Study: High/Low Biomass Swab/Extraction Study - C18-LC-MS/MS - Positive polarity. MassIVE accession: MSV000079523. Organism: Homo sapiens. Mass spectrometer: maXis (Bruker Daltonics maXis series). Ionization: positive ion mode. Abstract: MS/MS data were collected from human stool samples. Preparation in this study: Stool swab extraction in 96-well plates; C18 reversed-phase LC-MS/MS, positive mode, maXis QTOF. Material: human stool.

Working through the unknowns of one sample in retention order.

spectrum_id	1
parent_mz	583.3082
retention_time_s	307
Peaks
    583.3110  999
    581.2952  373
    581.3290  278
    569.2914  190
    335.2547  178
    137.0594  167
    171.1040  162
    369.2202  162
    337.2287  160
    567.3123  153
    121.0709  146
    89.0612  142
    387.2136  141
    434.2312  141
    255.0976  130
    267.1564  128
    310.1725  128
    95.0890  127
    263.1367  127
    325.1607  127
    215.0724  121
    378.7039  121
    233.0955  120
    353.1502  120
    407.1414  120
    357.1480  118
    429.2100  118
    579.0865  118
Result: Ion formula probably C28H48NaO11+. Another ion of the same compound would help confirm this.

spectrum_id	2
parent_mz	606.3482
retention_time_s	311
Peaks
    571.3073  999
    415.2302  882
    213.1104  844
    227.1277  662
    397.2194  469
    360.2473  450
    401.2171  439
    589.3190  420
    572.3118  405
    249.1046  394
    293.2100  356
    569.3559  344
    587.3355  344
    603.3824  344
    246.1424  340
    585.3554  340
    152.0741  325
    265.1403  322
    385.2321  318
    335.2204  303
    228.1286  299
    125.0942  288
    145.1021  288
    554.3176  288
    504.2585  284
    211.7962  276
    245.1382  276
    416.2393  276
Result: Losses from the precursor: NH3 to 589.3190, H2O + NH3 to 571.3073. By mass alone: 145.1021 C11H13+.

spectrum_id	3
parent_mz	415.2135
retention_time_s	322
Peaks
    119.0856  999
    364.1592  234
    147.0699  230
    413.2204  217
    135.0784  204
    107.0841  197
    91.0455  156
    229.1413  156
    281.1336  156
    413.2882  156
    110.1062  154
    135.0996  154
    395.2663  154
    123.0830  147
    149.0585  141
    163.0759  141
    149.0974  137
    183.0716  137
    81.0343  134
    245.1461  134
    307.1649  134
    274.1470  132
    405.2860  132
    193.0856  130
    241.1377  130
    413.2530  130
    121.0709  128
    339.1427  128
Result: Ion formula probably C24H31O6+. This scan alone may not settle the call. Some main peaks are unassigned, so the spectrum may be mixed.
